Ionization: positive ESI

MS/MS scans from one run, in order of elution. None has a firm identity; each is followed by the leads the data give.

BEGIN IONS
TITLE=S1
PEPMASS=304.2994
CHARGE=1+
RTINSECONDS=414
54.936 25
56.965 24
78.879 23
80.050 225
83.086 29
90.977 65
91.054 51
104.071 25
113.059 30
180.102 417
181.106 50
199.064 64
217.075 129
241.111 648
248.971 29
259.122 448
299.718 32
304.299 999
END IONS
Tentative composition C21H38N+. Much of the strong signal is not assigned to this ion.

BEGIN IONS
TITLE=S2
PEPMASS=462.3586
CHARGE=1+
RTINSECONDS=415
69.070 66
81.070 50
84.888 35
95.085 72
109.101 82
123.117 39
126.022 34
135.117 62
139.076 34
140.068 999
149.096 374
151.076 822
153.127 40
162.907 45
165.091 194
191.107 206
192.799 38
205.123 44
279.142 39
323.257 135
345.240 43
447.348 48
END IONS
Ion C28H48NO4+, likely [M+NH4]+ of C28H44O4; structure open. This scan alone may not settle the call.
Assigned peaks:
69.070 = C5H9+
81.070 = C6H9+
95.085 = C7H11+
109.101 = C8H13+
135.117 = C10H15+
149.096 = C10H13O+
151.076 = C9H11O2+
165.091 = C10H13O2+
191.107 = C12H15O2+
205.123 = C13H17O2+

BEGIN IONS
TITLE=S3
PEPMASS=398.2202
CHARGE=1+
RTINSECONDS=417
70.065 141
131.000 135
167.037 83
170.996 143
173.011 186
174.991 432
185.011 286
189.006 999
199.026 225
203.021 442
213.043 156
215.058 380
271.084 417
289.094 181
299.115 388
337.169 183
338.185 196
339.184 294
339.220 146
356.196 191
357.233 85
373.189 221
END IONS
Low-mass fragments fit 70.065 C4H8N+. Ranked ion formulas (unconfirmed): C17H36NO7S+ (79% of fragment height).

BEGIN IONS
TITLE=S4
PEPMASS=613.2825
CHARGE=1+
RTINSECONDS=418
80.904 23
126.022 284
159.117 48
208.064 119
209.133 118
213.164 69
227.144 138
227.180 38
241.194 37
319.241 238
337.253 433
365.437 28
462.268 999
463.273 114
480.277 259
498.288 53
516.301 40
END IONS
The ion is C26H49N2O10S2+. Likely class: Steroids and steroid derivatives.
Assigned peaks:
126.022 = C2H8NO3S+
159.117 = C12H15+
208.064 = C7H14NO4S+
213.164 = C16H21+
227.144 = C16H19O+
516.301 = C26H46NO7S+

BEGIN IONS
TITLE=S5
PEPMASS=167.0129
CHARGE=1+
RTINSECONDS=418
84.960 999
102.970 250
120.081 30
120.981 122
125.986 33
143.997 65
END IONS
Likely inorganic or metal-containing ion.

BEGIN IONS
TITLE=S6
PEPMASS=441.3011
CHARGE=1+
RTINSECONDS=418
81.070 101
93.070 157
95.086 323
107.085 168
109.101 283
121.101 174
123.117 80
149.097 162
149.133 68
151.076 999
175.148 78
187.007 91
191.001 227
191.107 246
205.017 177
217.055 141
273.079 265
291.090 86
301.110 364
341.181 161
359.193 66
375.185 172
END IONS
Ion C28H41O4+, likely [M+H]+ of C28H40O4; structure open.
Assigned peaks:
81.070 = C6H9+
93.070 = C7H9+
95.086 = C7H11+
107.085 = C8H11+
109.101 = C8H13+
121.101 = C9H13+
123.117 = C9H15+
149.097 = C10H13O+
149.133 = C11H17+
151.076 = C9H11O2+
175.148 = C13H19+
191.107 = C12H15O2+
Ranked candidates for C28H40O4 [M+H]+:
13'-carboxy-gamma-tocotrienol, CC(=CCCC(C)=CCCC1(C)CCc2cc(O)c(C)c(C)c2O1)CCC=C(C)C(=O)O (0.11)
CC(=CCCC1(C)CCc2cc(O)cc(C)c2O1)CCC=C(C)CC(C)C=C(C)C(=O)O (0.05)
CC(=CCCC(C)=CCCC1(C)CCc2c(C)c(O)cc(C)c2O1)CCC=C(C)C(=O)O (0.03)
not listed (0.81)

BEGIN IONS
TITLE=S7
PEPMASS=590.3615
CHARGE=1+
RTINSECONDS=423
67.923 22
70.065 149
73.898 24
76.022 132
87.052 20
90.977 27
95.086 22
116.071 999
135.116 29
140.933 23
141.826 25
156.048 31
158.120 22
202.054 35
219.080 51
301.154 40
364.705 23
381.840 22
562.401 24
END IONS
Tentative composition C32H52N3O5S+.
Assigned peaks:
70.065 = C4H8N+
76.022 = C2H6NS+
116.071 = C5H10NO2+

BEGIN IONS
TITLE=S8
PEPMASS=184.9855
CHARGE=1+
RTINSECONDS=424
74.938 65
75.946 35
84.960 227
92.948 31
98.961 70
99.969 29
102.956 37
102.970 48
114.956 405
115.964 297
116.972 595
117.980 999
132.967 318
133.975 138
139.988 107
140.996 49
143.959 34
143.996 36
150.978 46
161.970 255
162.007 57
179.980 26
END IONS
Likely inorganic or metal-containing ion.
